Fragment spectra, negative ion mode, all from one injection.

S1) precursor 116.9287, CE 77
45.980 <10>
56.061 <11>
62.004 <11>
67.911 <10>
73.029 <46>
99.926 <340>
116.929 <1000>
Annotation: Reads as inorganic or metal-containing ion. Confidence 0.65. Observed at 16.7 min.

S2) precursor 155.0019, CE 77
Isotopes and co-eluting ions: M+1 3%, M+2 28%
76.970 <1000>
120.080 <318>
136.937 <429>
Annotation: Best ion formula, uncertain: C3H7O5S-. Confidence 0.89. Observed at 16.8 min.
Structure candidates for C3H8O5S [M-H]-, most likely first: methyl 2,2-dihydroxyethanesulfonate, COS(=O)(=O)CC(O)O (0.15) | 2-hydroxypropan-2-yl hydrogen sulfate, CC(C)(O)OS(=O)(=O)O (0.05) | LLQ, O=S(=O)(O)CC(O)CO (0.03) | other (0.77)
Fragment ions: 76.970 = CHO2S- loss of C2H6O3

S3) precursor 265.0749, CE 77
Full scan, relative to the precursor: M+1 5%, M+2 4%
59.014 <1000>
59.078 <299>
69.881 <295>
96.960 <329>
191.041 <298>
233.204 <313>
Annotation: Best ion formula, uncertain: C10H17O6S-. Confidence 0.51. Observed at 16.8 min.
Fragment ions: 96.960 = HO4S- | 59.014 = C2H3O2-

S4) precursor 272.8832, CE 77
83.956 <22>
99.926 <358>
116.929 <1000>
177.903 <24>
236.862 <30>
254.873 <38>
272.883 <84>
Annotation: Reads as inorganic or metal-containing ion. A better scan would help confirm this. Confidence 0.78. Observed at 16.7 min.

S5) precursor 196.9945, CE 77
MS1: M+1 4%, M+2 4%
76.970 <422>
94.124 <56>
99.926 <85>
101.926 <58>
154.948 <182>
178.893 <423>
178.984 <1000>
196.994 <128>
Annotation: Reads as inorganic or metal-containing ion. Confidence 0.80. Observed at 16.8 min.

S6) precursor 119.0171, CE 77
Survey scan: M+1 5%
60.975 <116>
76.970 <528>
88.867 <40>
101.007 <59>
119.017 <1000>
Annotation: Best ion formula, uncertain: C4H7O2S-. Class: Sulfonyls. Confidence 0.51. Observed at 16.8 min.
Fragment ions: 119.017 = C4H7O2S- (precursor) | 101.007 = C4H5OS- loss of H2O | 76.970 = CHO2S- loss of C3H6 | 60.975 = CHOS- loss of C3H6O

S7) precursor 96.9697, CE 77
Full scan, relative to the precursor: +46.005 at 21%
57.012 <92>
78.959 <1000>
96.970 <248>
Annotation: The ion is CH2ClO3-. A better scan would help confirm this. Confidence 0.92. Observed at 16.7 min.
Structure candidates for CH3ClO3 [M-H]-, most likely first: chloromethanetriol, OC(O)(O)Cl (0.22) | other (0.78)
Fragment ions: 96.970 = CH2ClO3- (precursor) | 78.959 = CClO2- loss of H2O

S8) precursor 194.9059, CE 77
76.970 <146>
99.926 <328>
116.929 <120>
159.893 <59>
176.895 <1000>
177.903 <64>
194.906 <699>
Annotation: Reads as inorganic or metal-containing ion. Confidence 0.80. Observed at 16.8 min.

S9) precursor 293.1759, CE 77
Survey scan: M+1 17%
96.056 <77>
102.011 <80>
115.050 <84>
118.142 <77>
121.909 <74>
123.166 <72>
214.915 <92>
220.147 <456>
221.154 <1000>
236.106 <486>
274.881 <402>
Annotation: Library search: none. Formula candidates: C17H25O4- (score 0.78, explains 53%). Observed at 16.8 min.

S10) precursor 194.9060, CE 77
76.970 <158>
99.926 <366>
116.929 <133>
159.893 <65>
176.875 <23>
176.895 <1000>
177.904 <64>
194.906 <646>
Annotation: Reads as inorganic or metal-containing ion. Confidence 0.80. Observed at 16.7 min.

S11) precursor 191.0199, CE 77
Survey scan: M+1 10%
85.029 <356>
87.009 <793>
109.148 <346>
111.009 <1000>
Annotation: Tentatively Citric acid, O=C(O)CC(O)(CC(=O)O)C(=O)O or a related isomer (C6H8O7, [M-H]-). Confidence 0.64. Observed at 16.7 min.
Structure candidates for C6H8O7 [M-H]-, most likely first: Citric acid, O=C(O)CC(O)(CC(=O)O)C(=O)O (0.49) | 2-(dioxiran-3-ylmethyl)-2-hydroxybutanedioic acid, O=C(O)CC(O)(CC1OO1)C(=O)O (0.09) | 2-(1-hydroperoxyethenyl)-2-hydroxybutanedioic acid, C=C(OO)C(O)(CC(=O)O)C(=O)O (0.03) | other (0.39)
Fragment ions: 111.009 = C5H3O3- loss of CH4O4 | 87.009 = C3H3O3- | 85.029 = C4H5O2-

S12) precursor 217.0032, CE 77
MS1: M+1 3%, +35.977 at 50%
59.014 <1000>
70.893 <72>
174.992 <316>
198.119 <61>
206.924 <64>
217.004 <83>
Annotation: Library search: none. Formula candidates: C4H11O6P2- (score 0.43, explains 67%). Neutral losses: C2H2O to 174.992. Observed at 16.8 min.

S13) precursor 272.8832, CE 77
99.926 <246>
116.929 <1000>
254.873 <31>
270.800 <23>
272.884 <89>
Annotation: Reads as inorganic or metal-containing ion. A better scan would help confirm this. Confidence 0.78. Observed at 16.8 min.

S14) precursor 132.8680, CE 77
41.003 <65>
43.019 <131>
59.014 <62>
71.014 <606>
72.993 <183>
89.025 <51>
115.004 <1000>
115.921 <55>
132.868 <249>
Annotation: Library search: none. Formula: undetermined. The spectrum may be mixed. Observed at 16.8 min.

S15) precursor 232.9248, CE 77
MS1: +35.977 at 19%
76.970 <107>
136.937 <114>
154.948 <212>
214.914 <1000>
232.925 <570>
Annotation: Reads as inorganic or metal-containing ion. Confidence 0.80. Observed at 16.8 min.

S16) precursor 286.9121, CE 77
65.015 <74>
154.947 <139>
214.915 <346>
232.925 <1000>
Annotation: Reads as inorganic or metal-containing ion. A better scan would help confirm this. Confidence 0.78. Observed at 16.7 min.

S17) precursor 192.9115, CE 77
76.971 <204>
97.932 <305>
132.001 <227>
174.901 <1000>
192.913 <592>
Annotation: Reads as inorganic or metal-containing ion. A better scan would help confirm this. Confidence 0.78. Observed at 16.8 min.

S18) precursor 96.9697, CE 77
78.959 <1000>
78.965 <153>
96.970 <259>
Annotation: Best ion formula, uncertain: CH2ClO3-. A better scan would help confirm this. Confidence 0.88. Observed at 16.8 min.
Structure candidates for CH3ClO3 [M-H]-, most likely first: chloromethanetriol, OC(O)(O)Cl (0.21) | other (0.79)
Fragment ions: 96.970 = CH2ClO3- (precursor) | 78.959 = CClO2- loss of H2O

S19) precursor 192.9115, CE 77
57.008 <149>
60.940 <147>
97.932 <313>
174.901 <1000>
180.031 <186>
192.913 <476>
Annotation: Reads as inorganic or metal-containing ion. Confidence 0.65. Observed at 16.7 min.

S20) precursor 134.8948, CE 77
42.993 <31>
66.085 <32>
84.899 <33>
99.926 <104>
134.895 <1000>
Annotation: Reads as inorganic or metal-containing ion. A better scan would help confirm this. Confidence 0.78. Observed at 16.8 min.

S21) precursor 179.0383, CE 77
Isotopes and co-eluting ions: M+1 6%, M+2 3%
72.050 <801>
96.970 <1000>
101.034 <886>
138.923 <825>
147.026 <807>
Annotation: Best ion formula, uncertain: C6H11O4S-. A better scan would help confirm this. Much of the strong signal is not assigned to this ion. Observed at 16.8 min.

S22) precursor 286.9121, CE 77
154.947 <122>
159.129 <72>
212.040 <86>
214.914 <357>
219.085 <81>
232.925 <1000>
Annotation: Reads as inorganic or metal-containing ion. A better scan would help confirm this. Confidence 0.78. Observed at 16.8 min.

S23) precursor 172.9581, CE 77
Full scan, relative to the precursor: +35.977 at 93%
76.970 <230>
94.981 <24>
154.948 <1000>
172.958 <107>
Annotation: Reads as inorganic or metal-containing ion. Confidence 0.80. Observed at 16.7 min.

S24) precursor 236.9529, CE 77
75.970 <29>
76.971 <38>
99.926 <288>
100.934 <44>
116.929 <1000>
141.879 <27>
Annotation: Reads as inorganic or metal-containing ion. A better scan would help confirm this. Confidence 0.78. Observed at 16.8 min.

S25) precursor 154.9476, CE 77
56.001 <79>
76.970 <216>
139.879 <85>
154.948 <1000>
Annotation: Best ion formula, uncertain: C2H3O4S2-. Confidence 0.89. The spectrum may be mixed. Observed at 16.7 min.
Fragment ions: 154.948 = C2H3O4S2- (precursor) | 76.970 = CHO2S- loss of CH2O2S

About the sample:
Sample origin: Escherichia coli
MS platform: Thermo Orbitrap Exploris 240
Material: bacterial cell pellet
Strain: clinical isolate
Time: 2 h
Dose: 4x MIC
Run details: timepoint: 2h; treatment: 4MIC CZA - 0MIC TGC
Dataset: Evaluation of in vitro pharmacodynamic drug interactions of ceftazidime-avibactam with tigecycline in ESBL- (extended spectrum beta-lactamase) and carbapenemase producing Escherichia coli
